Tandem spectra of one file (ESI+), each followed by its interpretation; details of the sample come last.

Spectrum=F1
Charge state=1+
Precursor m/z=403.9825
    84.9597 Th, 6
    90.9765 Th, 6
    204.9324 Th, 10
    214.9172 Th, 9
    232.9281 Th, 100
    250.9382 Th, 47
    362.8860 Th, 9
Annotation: Likely inorganic or metal-containing ion. Observed at 13 s.

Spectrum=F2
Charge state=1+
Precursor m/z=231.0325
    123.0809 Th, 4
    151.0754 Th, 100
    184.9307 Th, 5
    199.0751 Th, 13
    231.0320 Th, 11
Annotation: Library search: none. Tentative formulas, best first: C9H11O5S+ (score 0.46, explains 49%). Mass differences fit SO3 to 151.0754. Fragments with one fitting formula: 151.0754 C9H11O2+. Observed at 211 s.

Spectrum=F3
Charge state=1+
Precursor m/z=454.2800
    56.0603 Th, 3
    89.0597 Th, 28
    105.0932 Th, 4
    191.0024 Th, 5
    225.1232 Th, 6
    290.2116 Th, 45 [C18H28NO2+]
    308.2226 Th, 17 [C18H30NO3+]
    325.0086 Th, 5
    423.7748 Th, 5
    454.2803 Th, 100 [C24H40NO7+ precursor]
Annotation: Ion formula probably C24H40NO7+. Observed at 220 s.

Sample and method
Species: Rattus norvegicus
Acquired on: Q Exactive
Preparation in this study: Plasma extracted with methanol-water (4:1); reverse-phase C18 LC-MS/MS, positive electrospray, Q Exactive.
This injection: latitude and longitude as deposited: 40.10 N, 102.50 W; strain: Sprague-Dawley; time: day 60; method: C18 reverse phase, positive mode, Q Exactive; material: blood plasma; treatment: control diet; extract: methanol-water (4:1); light cycle: normal light-dark
Data set: ONR Primary - Rat - plasma
